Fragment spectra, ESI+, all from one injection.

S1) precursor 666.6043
1. 273.1675=7 C14H25O5+
2. 337.2742=8 C21H37O3+
3. 339.2895=14 C21H39O3+
4. 367.3225=12
5. 369.3513=45
6. 478.3880=50
7. 631.5650=100 C41H75O4+ (loss of H2O + NH3)
8. 648.6263=5
9. 666.6027=34 precursor
Annotation: Tentative composition C41H80NO5+. Elutes at 511 s.

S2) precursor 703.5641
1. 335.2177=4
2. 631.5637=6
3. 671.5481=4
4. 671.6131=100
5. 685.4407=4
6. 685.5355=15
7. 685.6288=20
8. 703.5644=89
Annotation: Composition C45H76NaO4+; not identified further. Another ion of the same compound would help confirm this. Some main peaks are unassigned, so the spectrum may be mixed. Elutes at 511 s.

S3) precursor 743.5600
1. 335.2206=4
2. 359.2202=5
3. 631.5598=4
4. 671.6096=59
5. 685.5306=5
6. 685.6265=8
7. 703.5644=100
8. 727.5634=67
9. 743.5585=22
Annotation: Tentative composition C42H80O8P+. Another ion of the same compound would help confirm this. Elutes at 511 s.

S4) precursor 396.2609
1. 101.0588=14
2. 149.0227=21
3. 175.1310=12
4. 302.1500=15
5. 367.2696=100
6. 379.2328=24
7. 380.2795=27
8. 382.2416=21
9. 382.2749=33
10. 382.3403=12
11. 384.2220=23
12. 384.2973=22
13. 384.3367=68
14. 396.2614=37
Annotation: Precursor loses NH3 to 379.2328. Elutes at 513 s.

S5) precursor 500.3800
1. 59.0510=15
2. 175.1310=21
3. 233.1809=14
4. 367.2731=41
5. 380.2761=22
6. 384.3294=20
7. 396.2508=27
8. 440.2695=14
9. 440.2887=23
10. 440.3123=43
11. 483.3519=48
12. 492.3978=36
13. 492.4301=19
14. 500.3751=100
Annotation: Tentative composition C24H54NO9+. This spectrum alone may not be enough to confirm it. Elutes at 514 s.

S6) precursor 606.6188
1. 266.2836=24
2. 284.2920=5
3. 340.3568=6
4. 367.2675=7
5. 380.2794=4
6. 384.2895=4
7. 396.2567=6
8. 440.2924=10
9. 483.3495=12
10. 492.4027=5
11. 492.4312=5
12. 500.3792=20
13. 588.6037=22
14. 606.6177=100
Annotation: Composition C40H80NO2+; not identified further. Elutes at 514 s.

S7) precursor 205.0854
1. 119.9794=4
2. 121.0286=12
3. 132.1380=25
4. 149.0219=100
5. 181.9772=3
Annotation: Composition C12H13O3+; not identified further. This scan alone may not settle the call. Elutes at 515 s.

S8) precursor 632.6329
1. 252.2691=5 C17H34N+
2. 264.2693=54 C18H34N+
3. 282.2807=7
4. 568.5692=7
5. 600.6113=8
6. 618.6196=100 C41H80NO2+ (loss of CH2)
7. 632.6285=17 precursor
Annotation: Tentative composition C42H82NO2+. (p = 0.71). Elutes at 516 s.

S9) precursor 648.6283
1. 252.2700=4
2. 262.2524=30 C18H32N+
3. 264.2690=37 C18H34N+
4. 266.2824=5 C18H36N+
5. 280.2648=5 C18H34NO+
6. 282.2815=6
7. 568.5621=5 C36H74NO3+ (loss of C6H8)
8. 600.6048=10 C41H78NO+ (loss of CH4O2)
9. 612.6085=6 C42H78NO+ (loss of 2 H2O)
10. 614.6306=8
11. 618.6215=100
12. 630.6199=76 C42H80NO2+ (loss of H2O)
13. 632.6291=32
14. 648.6286=58 precursor
Annotation: Composition C42H82NO3+; not identified further. (p = 1.00). Elutes at 516 s.

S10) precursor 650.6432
1. 262.2520=32 C18H32N+
2. 264.2670=24 C18H34N+
3. 266.2819=5
4. 280.2632=4 C18H34NO+
5. 282.2791=3 C18H36NO+
6. 284.2960=7 C18H38NO+
7. 600.6090=6 C41H78NO+ (loss of CH6O2)
8. 612.6074=7
9. 614.6215=7 C42H80NO+ (loss of 2 H2O)
10. 618.6182=65 C41H80NO2+ (loss of CH4O)
11. 630.6187=83
12. 632.6329=75 C42H82NO2+ (loss of H2O)
13. 648.6315=56
14. 650.6448=100 precursor
Annotation: Tentative composition C42H84NO3+. (p = 0.80). Elutes at 516 s.

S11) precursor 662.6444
1. 262.2522=10 C18H32N+
2. 264.2685=26 C18H34N+
3. 266.2853=6 C18H36N+
4. 278.2839=15 C19H36N+
5. 284.2952=8 C18H38NO+
6. 614.6267=8
7. 618.6182=33 C41H80NO2+ (loss of C2H4O)
8. 626.6257=9 C43H80NO+ (loss of 2 H2O)
9. 630.6204=48 C42H80NO2+ (loss of CH4O)
10. 632.6358=90 C42H82NO2+ (loss of CH2O)
11. 644.6351=86 C43H82NO2+ (loss of H2O)
12. 648.6248=32 C42H82NO3+ (loss of CH2)
13. 650.6464=100
14. 662.6385=38 precursor
Annotation: Likely formula C43H83NO3 ([M+H]+, ion C43H84NO3+). Likely class: Sphingolipids. (p = 0.83). Elutes at 517 s.

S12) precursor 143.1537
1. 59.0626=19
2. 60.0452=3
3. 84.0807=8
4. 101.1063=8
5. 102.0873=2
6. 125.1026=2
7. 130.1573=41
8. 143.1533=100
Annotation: Tentative composition C8H19N2+. This scan alone may not settle the call. Elutes at 518 s.

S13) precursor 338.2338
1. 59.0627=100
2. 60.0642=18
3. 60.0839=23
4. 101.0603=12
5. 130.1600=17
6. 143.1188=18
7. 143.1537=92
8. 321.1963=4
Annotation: By mass alone: 143.1537 C8H19N2+, 101.0603 C5H9O2+. Elutes at 518 s.

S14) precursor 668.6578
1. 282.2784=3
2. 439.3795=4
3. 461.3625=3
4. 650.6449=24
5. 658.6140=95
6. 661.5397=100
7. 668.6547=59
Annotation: Composition C42H86NO4+; not identified further. Some main peaks are unassigned, so the spectrum may be mixed. Elutes at 519 s.

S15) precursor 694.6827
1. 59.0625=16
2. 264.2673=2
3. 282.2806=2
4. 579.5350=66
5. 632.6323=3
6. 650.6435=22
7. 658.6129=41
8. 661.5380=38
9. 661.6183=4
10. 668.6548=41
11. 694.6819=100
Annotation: Reads as inorganic or metal-containing ion. (p = 0.80). Elutes at 519 s.

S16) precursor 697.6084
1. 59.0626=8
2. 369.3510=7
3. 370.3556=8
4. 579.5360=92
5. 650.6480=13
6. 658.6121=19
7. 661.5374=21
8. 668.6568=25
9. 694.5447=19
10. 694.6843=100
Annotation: Reads as inorganic or metal-containing ion. (p = 0.80). Elutes at 519 s.

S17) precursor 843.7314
1. 184.0717=28
2. 369.3511=27 C27H45+
3. 370.3553=42
4. 579.5355=52
5. 618.6171=11 C41H80NO2+
6. 650.6424=11 C42H84NO3+ (loss of C7H16NO3P)
7. 658.6136=11
8. 661.5296=9 C36H74N2O6P+ (loss of C13H26)
9. 668.6499=11
10. 694.6835=62 C48H88NO+ (loss of CH12NO5P)
11. 697.6066=18
12. 723.6219=15
13. 723.7318=100 C46H95N2O3+ (loss of C3H5O3P)
14. 843.7283=100 precursor
Annotation: Tentatively the lipid SM 44:1;O2 (C49H99N2O6P, [M+H]+). (p = 0.57). Elutes at 519 s.

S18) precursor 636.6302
1. 250.2526=11 C17H32N+
2. 264.2683=27 C18H34N+
3. 282.2784=4 C18H36NO+
4. 478.3888=4
5. 600.6081=10 C41H78NO+ (loss of 2 H2O)
6. 618.6183=100 C41H80NO2+ (loss of H2O)
7. 636.6295=25 precursor
Annotation: Tentatively the lipid Cer 41:1;O2 (C41H81NO3, [M+H]+). (p = 0.55). Elutes at 520 s.

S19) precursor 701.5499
1. 333.2037=9
2. 369.3524=78 C27H45+
3. 370.3527=3
4. 371.3588=3
5. 618.6184=16
6. 636.6294=3
7. 642.6370=5
8. 645.5627=4
9. 663.5693=6
10. 698.6068=30
11. 701.5479=100 precursor
Annotation: Tentative composition C45H74NaO4+. Another ion of the same compound would help confirm this. (p = 0.51). Elutes at 521 s.

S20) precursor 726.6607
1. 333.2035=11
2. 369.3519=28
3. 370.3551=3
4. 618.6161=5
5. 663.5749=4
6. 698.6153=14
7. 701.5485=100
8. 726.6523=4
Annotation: Tentative composition C44H88NO6+. Some main peaks are unassigned, so the spectrum may be mixed. Elutes at 521 s.

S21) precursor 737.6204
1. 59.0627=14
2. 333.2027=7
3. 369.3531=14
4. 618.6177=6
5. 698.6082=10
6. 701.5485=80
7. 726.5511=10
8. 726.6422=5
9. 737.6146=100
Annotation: Composition C47H81N2O4+; not identified further. Another ion of the same compound would help confirm this. Elutes at 521 s.

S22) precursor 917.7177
1. 597.4836=3
2. 739.6292=4
3. 865.6909=21
4. 877.7230=24
5. 880.7186=61 C56H96O7+•
6. 912.7368=100
7. 917.7205=62 precursor
Annotation: Tentative composition C57H98NaO7+. Another ion of the same compound would help confirm this. (p = 0.65). Elutes at 522 s.

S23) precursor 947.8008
1. 59.0621=4
2. 369.3522=4 C27H45+
3. 467.3732=2
4. 495.4032=3
5. 579.5390=3
6. 703.5612=67 C42H75N2O6+
7. 763.5957=20 C45H81NO8+•
8. 768.5421=3
9. 768.5968=11
10. 768.6824=36
11. 947.8027=100 precursor
Annotation: Tentative composition C57H107N2O8+. Another ion of the same compound would help confirm this. (p = 0.64). Elutes at 524 s.

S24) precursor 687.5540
1. 383.3171=32 C23H43O4+
2. 392.2869=4
3. 409.3317=38 C25H45O4+
4. 411.3479=5 C25H47O4+
5. 437.3634=8 C27H49O4+
6. 465.3941=7 C29H53O4+
7. 493.4264=3
8. 521.4547=6
9. 549.4870=11
10. 577.5175=28
11. 620.6326=10
12. 664.6583=3
13. 682.5996=80
14. 687.5547=100 precursor
Annotation: Composition C41H76NaO6+; not identified further. (p = 0.92). Elutes at 527 s.

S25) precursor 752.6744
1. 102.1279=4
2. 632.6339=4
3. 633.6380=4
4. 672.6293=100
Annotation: Formula candidates: C46H90NO6+, score 0.46. Elutes at 530 s.

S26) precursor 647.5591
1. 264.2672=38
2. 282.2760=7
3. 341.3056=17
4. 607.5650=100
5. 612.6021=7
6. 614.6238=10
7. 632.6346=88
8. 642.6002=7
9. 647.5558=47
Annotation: Composition C39H76NaO5+; not identified further. This scan alone may not settle the call. Elutes at 531 s.

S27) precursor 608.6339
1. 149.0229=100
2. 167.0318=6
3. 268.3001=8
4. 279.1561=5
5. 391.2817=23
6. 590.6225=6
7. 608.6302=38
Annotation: Composition C40H82NO2+; not identified further. This scan alone may not settle the call. Some main peaks are unassigned, so the spectrum may be mixed. Elutes at 534 s.

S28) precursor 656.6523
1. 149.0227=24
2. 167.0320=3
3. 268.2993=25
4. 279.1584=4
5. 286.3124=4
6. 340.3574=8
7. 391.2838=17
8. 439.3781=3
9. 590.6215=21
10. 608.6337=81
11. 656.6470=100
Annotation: Formula candidates: C41H86NO4+, score 0.16. Elutes at 534 s.

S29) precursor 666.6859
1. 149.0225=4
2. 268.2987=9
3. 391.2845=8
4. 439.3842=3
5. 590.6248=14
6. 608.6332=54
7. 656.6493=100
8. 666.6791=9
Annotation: Reads as inorganic or metal-containing ion. (p = 0.80). Elutes at 534 s.

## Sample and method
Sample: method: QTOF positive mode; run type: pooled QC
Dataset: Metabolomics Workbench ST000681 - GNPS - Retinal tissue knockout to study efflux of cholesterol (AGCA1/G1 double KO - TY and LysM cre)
